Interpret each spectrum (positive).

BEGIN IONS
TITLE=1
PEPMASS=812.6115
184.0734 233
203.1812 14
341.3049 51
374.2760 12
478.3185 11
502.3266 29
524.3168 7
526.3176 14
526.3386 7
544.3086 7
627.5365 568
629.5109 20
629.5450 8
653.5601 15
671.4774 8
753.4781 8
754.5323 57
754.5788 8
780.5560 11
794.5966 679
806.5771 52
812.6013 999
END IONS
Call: Ion formula probably C46H87NO8P+. Confidence 0.70. Retention time: 6.0 min.
Peak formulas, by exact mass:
184.0734 C5H15NO4P+
341.3049 C21H41O3+
627.5365 C41H71O4+

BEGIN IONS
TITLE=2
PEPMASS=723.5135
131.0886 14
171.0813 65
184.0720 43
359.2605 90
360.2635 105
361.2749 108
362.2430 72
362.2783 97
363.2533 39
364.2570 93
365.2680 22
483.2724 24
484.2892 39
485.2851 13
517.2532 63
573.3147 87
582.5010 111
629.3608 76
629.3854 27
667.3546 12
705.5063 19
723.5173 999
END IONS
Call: Ion formula probably C41H73NO7P+. What was isolated is the M+1 isotope of that ion. Retention time: 6.2 min.

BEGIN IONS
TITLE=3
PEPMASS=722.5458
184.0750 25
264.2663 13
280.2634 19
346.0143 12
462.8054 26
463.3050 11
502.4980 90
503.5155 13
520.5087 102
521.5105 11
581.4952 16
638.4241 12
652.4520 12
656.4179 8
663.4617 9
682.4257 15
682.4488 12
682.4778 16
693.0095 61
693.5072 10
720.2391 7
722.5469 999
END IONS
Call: Ion formula probably C40H78NNaO6P+. Another ion of the same compound would help confirm this. Confidence 0.86. Retention time: 6.0 min.
Peak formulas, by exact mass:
264.2663 C16H35NNa+
503.5155 C33H68NaO+
722.5469 precursor

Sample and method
Study design: Mice fed a 5% ethanol diet for 10 days were injected with adenovirus expressing shRNA against Bmal1 or a control shRNA (Lacz) to test how Bmal1 knockdown affects liver metabolism. Liver tissue from each group was pooled. Pooled plasma, lipid standards and pooled experiment samples served as QC and standards.
This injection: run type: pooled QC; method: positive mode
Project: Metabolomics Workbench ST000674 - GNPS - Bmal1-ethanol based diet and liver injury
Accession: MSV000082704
